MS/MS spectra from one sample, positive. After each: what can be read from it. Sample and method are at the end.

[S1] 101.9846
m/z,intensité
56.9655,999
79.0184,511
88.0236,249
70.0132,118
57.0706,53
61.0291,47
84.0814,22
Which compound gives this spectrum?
Unknown. RT 34 s.

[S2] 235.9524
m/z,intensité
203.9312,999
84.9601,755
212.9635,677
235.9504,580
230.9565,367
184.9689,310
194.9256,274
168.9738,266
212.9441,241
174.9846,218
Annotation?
Reads as inorganic or metal-containing ion. (p = 0.80). RT 80 s.

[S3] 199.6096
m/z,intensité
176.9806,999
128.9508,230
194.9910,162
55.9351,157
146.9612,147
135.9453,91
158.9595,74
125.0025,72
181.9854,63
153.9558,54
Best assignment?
Reads as inorganic or metal-containing ion. (p = 0.65). RT 258 s.

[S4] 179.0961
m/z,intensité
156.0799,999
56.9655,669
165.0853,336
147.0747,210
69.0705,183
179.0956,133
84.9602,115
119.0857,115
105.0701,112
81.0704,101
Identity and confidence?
Small ions: 119.0857 C9H11+, 105.0701 C8H9+, 69.0705 C5H9+. RT 333 s.

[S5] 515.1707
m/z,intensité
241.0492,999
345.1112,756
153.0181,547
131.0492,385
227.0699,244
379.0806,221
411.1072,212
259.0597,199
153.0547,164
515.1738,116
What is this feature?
Ion formula probably C30H27O8+. (p = 0.67). RT 340 s.
Peaks: 131.0492 C9H7O+ | 153.0181 C7H5O4+ | 153.0547 C8H9O3+ | 227.0699 C14H11O3+ | 241.0492 C14H9O4+ | 259.0597 C14H11O5+ | 345.1112 C22H17O4+ | 379.0806 C21H15O7+ | 411.1072 C22H19O8+ | 515.1738 C30H27O8+ precursor

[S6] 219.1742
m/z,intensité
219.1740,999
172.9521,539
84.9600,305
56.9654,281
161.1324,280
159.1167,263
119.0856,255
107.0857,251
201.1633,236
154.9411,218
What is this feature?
The ion is C15H23O+. (p = 0.99). RT 344 s.
Ranked candidates for C15H26O3 [M+H-2H2O]+: 14% 5-hydroxyculmorin, CC1(C)C(O)CCC2(C)C3C(O)CC2(C)C(O)C31 | 86% something else
Peaks: 107.0857 C8H11+ | 119.0856 C9H11+ | 159.1167 C12H15+ | 161.1324 C12H17+ | 201.1633 C15H21+ | 219.1740 C15H23O+ precursor

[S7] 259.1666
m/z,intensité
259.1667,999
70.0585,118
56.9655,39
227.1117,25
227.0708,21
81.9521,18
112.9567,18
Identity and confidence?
Ion formula probably C15H24NaO2+. This ion alone may not settle the call. RT 352 s.

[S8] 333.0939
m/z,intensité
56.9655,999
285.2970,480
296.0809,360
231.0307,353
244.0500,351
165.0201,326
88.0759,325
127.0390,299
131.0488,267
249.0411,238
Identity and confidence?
Small ions: 88.0759 C4H10NO+. RT 370 s.

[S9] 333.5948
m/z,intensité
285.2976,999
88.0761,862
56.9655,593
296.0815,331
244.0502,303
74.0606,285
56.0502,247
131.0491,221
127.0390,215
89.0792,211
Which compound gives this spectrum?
Small ions: 88.0761 C4H10NO+, 74.0606 C3H8NO+, 56.0502 C3H6N+. RT 373 s.

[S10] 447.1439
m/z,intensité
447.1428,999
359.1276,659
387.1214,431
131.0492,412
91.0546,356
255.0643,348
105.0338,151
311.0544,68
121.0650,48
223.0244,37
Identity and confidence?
Ion formula probably C26H23O7+. (p = 0.55). RT 379 s.
Peaks: 91.0546 C7H7+ | 105.0338 C7H5O+ | 121.0650 C8H9O+ | 131.0492 C9H7O+ | 223.0244 C10H7O6+ | 311.0544 C17H11O6+ | 359.1276 C23H19O4+ | 447.1428 C26H23O7+ precursor

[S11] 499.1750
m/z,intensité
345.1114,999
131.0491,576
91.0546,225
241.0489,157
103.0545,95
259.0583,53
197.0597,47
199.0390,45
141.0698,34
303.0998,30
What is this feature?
Small ions: 103.0545 C8H7+, 91.0546 C7H7+. Commonly read as 91.0546 (benzyl or tropylium), though other structures fit. Ranked ion formulas (unconfirmed): C22H31N2O9S+, score 0.41; C23H32O10P+, score 0.10. RT 380 s.

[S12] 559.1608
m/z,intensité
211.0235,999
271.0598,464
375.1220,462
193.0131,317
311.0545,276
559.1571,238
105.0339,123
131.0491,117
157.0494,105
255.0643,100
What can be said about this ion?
Ranked ion formulas (unconfirmed): C31H27O10+, score 0.74. The first would be C31H26O10 as [M+H]+. Assuming C31H27O10+: peaks explained: 375.1220 C23H19O5+, 311.0545 C17H11O6+, 271.0598 C15H11O5+, 211.0235 C9H7O6+, 193.0131 C9H5O5+, 157.0494 C7H9O4+, 131.0491 C9H7O+, 105.0339 C7H5O+. RT 381 s.

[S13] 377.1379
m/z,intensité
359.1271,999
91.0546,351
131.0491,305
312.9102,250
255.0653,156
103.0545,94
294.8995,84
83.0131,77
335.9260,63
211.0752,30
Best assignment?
Ion formula probably C23H21O5+. (p = 0.74). RT 387 s.
Peaks: 83.0131 C4H3O2+ | 91.0546 C7H7+ | 103.0545 C8H7+ | 131.0491 C9H7O+ | 255.0653 C15H11O4+ | 359.1271 C23H19O4+

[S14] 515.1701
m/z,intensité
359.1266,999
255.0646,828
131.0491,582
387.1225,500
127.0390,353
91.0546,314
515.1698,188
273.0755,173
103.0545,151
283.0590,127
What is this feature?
Small ions: 127.0390 C6H7O3+, 103.0545 C8H7+, 91.0546 C7H7+. Commonly read as 91.0546 (benzyl or tropylium), though other structures fit. Ranked ion formulas (unconfirmed): C22H31N2O10S+, score 0.16. RT 392 s.

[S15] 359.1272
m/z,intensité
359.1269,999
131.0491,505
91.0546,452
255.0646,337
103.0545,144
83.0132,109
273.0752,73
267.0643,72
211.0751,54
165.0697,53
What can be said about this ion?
Ion C23H19O4+, likely [M+H]+ of C23H18O4; structure open. (p = 0.78). RT 408 s.
Ranked candidates for C23H18O4 [M+H]+: 17% Cc1c(O)c(C(=O)C=Cc2ccccc2)c(C=Cc2ccccc2)oc1=O (in silico) | 83% something else
Peaks: 83.0132 C4H3O2+ | 91.0546 C7H7+ | 103.0545 C8H7+ | 131.0491 C9H7O+ | 165.0697 C13H9+ | 211.0751 C14H11O2+ | 255.0646 C15H11O4+ | 359.1269 C23H19O4+ precursor

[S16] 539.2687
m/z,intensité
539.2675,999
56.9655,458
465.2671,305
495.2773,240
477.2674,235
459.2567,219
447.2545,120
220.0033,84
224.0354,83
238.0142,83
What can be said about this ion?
Precursor loses C2H2O3 to 465.2671. RT 409 s.

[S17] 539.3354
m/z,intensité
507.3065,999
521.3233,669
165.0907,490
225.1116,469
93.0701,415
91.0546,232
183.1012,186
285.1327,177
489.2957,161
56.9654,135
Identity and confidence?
Ion formula probably C31H48NaO6+. (p = 0.65). RT 418 s.
Peaks: 91.0546 C7H7+ | 93.0701 C7H9+ | 165.0907 C10H13O2+ | 183.1012 C10H15O3+ | 225.1116 C12H17O4+ | 521.3233 C31H46NaO5+

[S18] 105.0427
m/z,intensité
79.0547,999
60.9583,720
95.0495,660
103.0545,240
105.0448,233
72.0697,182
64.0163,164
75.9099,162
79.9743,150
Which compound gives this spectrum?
No annotation. RT 418 s.

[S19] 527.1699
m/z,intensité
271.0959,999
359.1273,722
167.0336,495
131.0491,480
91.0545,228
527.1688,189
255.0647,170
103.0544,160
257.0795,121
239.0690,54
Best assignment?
Small ions: 103.0544 C8H7+, 91.0545 C7H7+. Commonly read as 91.0545 (benzyl or tropylium), though other structures fit. Ranked ion formulas (unconfirmed): C23H31N2O10S+, score 0.42. RT 419 s.

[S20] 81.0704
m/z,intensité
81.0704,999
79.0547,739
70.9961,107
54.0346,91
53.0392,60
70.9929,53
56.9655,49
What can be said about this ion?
The ion is C6H9+. RT 420 s.

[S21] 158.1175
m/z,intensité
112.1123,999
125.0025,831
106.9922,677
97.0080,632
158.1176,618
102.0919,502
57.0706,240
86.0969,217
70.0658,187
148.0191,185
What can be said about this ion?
The ion is C8H16NO2+. RT 428 s.

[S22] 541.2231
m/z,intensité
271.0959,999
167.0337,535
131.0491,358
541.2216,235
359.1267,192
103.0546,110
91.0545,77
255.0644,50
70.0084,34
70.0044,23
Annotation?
Small ions: 103.0546 C8H7+, 91.0545 C7H7+. RT 428 s.

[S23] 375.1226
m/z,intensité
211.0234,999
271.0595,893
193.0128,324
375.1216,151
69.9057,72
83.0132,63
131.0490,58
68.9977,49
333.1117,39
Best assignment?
Ranked ion formulas (unconfirmed): C15H23N2O7S+, score 0.65. The first would be C15H22N2O7S as [M+H]+. Assuming C15H23N2O7S+: peaks explained: 271.0595 C7H15N2O7S+, 211.0234 C9H7O6+, 193.0128 C9H5O5+, 131.0490 C9H7O+, 83.0132 C4H3O2+, 68.9977 C3HO2+. RT 432 s.

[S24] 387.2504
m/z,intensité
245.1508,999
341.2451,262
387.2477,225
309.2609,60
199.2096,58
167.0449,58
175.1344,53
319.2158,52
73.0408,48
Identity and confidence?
Ion formula probably C22H36NaO4+. (p = 0.79). RT 432 s.
Peaks: 245.1508 C14H22NaO2+ | 341.2451 C21H34NaO2+ | 387.2477 C22H36NaO4+ precursor

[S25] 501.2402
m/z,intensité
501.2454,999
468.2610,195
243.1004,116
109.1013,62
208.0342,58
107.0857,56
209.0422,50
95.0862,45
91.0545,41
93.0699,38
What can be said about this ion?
Small ions: 109.1013 C8H13+, 107.0857 C8H11+, 95.0862 C7H11+, 93.0699 C7H9+, 91.0545 C7H7+. Commonly read as 91.0545 (benzyl or tropylium), though other structures fit. RT 436 s.

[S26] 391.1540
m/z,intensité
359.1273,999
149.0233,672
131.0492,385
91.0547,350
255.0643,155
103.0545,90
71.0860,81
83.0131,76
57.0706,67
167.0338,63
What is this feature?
Precursor loses CH4O to 359.1273. Ranked ion formulas (unconfirmed): C24H23O5+, score 0.72; C16H27N2O7S+, score 0.19. Assuming C24H23O5+: fragment formulas: 359.1273 C23H19O4+, 167.0338 C8H7O4+, 149.0233 C8H5O3+, 131.0492 C9H7O+, 103.0545 C8H7+, 91.0547 C7H7+, 83.0131 C4H3O2+, 71.0860 C5H11+, 57.0706 C4H9+. RT 440 s.

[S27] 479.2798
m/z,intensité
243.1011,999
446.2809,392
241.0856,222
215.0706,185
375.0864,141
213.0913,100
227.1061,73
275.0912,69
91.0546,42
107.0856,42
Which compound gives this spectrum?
Ion formula probably C30H39O5+. (p = 0.53). RT 443 s.
Peaks: 91.0546 C7H7+ | 107.0856 C8H11+ | 213.0913 C14H13O2+ | 215.0706 C13H11O3+ | 227.1061 C15H15O2+ | 241.0856 C15H13O3+ | 243.1011 C15H15O3+ | 275.0912 C15H15O5+

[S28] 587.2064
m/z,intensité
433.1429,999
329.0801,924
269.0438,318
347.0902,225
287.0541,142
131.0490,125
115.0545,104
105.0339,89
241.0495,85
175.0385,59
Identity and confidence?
Small ions: 115.0545 C9H7+. Ranked ion formulas (unconfirmed): C29H35N2O9S+, score 0.24. RT 446 s.

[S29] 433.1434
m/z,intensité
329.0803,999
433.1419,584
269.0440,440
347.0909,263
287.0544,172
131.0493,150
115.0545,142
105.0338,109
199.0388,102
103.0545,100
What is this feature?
Small ions: 115.0545 C9H7+, 103.0545 C8H7+. Ranked ion formulas (unconfirmed): C22H26O7P+, score 0.18. RT 447 s.

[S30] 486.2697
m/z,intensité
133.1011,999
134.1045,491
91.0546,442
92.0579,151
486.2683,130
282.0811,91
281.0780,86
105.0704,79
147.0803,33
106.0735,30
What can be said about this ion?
Small ions: 133.1011 C10H13+, 105.0704 C8H9+, 91.0546 C7H7+. Commonly read as 91.0546 (benzyl or tropylium), though other structures fit. RT 454 s.

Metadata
Instrument: Q Exactive Plus
Study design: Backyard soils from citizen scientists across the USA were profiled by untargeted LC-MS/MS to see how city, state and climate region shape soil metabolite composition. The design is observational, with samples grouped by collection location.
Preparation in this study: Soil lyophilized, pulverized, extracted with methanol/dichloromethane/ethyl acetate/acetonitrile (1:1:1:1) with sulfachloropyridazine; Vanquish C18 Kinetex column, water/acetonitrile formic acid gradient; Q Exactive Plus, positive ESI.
State: CA
Method: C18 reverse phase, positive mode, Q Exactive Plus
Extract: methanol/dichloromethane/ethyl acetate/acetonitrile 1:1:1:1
Setting: city: Ladera Ranch
Material: backyard soil
Study: Universtiy of Oklahoma USA soils 2019
